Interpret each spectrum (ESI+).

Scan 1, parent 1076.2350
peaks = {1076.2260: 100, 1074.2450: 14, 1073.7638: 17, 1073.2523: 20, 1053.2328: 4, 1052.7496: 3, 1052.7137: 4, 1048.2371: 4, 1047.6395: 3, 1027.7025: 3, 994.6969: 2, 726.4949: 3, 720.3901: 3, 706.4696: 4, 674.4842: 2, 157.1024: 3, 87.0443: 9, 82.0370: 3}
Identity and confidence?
Mass differences fit CO to 1048.2371. Low-mass fragments fit 87.0443 C4H7O2+. It comes off at 10.7 min.

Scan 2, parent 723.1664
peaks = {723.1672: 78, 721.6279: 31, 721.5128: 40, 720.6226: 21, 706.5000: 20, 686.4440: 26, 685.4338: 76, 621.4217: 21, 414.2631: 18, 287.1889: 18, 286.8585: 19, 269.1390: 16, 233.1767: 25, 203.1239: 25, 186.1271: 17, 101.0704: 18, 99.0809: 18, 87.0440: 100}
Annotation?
Low-mass fragments fit 101.0704 C4H9N2O+, 99.0809 C6H11O+, 87.0440 C4H7O2+. It comes off at 10.7 min.

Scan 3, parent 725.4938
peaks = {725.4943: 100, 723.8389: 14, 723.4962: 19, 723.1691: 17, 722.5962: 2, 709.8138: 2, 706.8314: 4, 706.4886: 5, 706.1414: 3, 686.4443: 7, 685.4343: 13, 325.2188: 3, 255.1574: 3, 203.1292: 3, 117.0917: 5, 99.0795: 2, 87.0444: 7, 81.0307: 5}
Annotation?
Low-mass fragments fit 117.0917 C6H13O2+, 87.0444 C4H7O2+. It comes off at 10.7 min.

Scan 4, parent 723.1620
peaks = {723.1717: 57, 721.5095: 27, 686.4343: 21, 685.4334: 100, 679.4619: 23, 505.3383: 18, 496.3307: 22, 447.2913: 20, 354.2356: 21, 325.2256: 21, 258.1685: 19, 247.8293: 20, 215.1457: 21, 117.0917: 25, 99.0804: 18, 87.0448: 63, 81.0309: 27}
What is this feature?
Low-mass fragments fit 117.0917 C6H13O2+, 99.0804 C6H11O+, 87.0448 C4H7O2+. It comes off at 10.7 min.

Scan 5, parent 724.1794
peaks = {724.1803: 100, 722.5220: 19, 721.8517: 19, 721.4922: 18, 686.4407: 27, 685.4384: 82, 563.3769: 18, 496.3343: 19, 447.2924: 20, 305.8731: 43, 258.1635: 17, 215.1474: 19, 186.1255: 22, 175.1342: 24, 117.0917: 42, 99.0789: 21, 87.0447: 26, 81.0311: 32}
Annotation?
Low-mass fragments fit 117.0917 C6H13O2+, 87.0447 C4H7O2+. It comes off at 10.8 min.

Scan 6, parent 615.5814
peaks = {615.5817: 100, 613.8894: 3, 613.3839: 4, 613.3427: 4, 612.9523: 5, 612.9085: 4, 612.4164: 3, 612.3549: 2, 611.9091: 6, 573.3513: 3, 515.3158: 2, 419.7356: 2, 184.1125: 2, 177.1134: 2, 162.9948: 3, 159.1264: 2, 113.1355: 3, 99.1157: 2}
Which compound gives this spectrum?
Best ion formula, uncertain: C38H76N2NaO2+. This ion alone may not settle the call. It comes off at 10.8 min.

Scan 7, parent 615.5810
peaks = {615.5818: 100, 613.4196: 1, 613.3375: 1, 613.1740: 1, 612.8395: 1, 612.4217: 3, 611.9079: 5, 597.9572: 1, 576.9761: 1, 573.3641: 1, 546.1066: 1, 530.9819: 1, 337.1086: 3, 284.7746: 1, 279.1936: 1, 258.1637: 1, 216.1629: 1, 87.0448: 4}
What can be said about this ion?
Best ion formula, uncertain: C38H76N2NaO2+. This ion alone may not settle the call. It comes off at 10.8 min.

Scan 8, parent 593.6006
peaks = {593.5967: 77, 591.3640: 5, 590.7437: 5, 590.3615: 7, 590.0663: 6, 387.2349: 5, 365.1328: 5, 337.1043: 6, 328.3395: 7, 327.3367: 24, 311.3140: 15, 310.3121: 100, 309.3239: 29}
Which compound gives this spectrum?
Composition C38H77N2O2+; not identified further. This scan alone may not settle the call. It comes off at 10.8 min.

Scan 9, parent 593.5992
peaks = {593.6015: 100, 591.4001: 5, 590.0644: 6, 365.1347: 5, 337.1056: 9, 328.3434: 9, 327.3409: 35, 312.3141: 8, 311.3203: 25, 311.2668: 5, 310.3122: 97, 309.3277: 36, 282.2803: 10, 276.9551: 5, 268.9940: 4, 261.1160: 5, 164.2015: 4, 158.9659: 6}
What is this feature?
Best ion formula, uncertain: C38H77N2O2+. This scan alone may not settle the call. It comes off at 10.9 min.

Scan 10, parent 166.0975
peaks = {166.0973: (75, "C8H12N3O+ (precursor)"), 125.0691: 10, 124.0878: (100, "C6H10N3+ (C2H2O lost)"), 124.0596: 5, 80.9532: 4}
Annotation?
Likely formula C8H11N3O ([M+H]+, ion C8H12N3O+). This scan alone may not settle the call. (p = 0.92). It comes off at 11.0 min.
Structure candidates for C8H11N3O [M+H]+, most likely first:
N-(4,6-dimethylpyrimidin-2-yl)acetamide, CC(=O)Nc1nc(C)cc(C)n1: 0.13
not listed: 0.87

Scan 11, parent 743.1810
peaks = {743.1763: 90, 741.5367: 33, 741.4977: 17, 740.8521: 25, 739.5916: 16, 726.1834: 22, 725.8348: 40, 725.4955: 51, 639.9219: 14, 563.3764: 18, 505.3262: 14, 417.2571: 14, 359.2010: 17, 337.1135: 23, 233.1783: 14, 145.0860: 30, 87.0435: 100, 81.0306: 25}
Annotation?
Low-mass fragments fit 145.0860 C7H13O3+, 87.0435 C4H7O2+. It comes off at 11.0 min.

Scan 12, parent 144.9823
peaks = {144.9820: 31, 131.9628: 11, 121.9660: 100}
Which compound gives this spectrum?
Reads as inorganic or metal-containing ion. (p = 0.80). It comes off at 11.0 min.

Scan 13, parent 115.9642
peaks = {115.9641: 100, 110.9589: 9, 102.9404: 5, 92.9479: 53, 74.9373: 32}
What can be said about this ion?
Reads as inorganic or metal-containing ion. (p = 0.80). It comes off at 11.1 min.

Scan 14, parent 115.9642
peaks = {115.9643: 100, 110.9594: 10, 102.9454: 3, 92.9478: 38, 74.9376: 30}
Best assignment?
Reads as inorganic or metal-containing ion. (p = 0.80). It comes off at 11.1 min.

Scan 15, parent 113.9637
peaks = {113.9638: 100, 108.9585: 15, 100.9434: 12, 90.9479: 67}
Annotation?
Reads as inorganic or metal-containing ion. (p = 0.80). It comes off at 11.1 min.

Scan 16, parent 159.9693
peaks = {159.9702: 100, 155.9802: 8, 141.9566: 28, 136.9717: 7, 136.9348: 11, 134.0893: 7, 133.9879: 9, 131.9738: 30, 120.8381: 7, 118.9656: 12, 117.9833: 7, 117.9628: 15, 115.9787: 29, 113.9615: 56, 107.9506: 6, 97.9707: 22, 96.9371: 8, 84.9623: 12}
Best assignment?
Reads as inorganic or metal-containing ion. (p = 0.80). It comes off at 11.1 min.

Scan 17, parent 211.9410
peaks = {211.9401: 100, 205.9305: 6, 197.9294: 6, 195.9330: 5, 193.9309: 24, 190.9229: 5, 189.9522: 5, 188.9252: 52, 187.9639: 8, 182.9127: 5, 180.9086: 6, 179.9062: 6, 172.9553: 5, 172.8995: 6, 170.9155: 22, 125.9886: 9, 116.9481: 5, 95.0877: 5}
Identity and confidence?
Reads as inorganic or metal-containing ion. (p = 0.65). It comes off at 11.1 min.

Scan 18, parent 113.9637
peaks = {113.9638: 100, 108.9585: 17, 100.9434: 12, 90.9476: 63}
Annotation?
Probably not a sample metabolite as such: iron adduct ion, FeC2H4NO+. (p = 0.96). It comes off at 11.1 min.

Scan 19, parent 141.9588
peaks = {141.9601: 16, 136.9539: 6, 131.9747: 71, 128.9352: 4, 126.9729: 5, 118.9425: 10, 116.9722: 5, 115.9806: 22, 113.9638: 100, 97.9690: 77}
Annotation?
Reads as inorganic or metal-containing ion. (p = 0.80). It comes off at 11.1 min.

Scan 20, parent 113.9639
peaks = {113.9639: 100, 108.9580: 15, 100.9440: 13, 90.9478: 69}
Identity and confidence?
Probably not a sample metabolite as such: iron adduct ion, FeC2H4NO+. (p = 0.96). It comes off at 11.1 min.

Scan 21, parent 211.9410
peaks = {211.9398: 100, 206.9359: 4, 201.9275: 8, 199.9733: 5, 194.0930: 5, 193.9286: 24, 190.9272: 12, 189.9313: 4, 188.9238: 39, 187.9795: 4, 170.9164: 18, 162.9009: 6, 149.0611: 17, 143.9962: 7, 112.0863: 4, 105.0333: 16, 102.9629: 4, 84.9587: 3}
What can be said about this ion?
Reads as inorganic or metal-containing ion. (p = 0.65). It comes off at 11.1 min.

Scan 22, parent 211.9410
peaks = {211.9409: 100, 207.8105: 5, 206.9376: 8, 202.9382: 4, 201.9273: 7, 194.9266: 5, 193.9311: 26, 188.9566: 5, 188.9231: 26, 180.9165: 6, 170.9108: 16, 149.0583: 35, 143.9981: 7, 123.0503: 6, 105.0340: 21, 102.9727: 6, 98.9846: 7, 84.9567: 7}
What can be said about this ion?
Reads as inorganic or metal-containing ion. (p = 0.65). It comes off at 11.2 min.

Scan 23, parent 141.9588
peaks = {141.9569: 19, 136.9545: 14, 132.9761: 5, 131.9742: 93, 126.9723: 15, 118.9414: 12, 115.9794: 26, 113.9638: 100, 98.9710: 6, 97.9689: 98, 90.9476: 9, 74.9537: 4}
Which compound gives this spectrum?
Reads as inorganic or metal-containing ion. (p = 0.80). It comes off at 11.2 min.

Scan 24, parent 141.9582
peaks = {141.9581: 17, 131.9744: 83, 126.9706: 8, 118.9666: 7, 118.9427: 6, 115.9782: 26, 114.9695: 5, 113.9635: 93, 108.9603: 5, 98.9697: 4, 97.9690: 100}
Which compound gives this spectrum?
Reads as inorganic or metal-containing ion. (p = 0.80). It comes off at 11.2 min.

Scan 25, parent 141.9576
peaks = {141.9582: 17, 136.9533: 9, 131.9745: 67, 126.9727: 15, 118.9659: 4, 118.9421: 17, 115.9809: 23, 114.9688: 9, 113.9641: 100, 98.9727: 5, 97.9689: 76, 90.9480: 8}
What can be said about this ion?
Reads as inorganic or metal-containing ion. (p = 0.80). It comes off at 11.2 min.

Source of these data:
Species: Homo sapiens
Instrument: maXis
Material: feces
Dataset: Danone fermentation study
MassIVE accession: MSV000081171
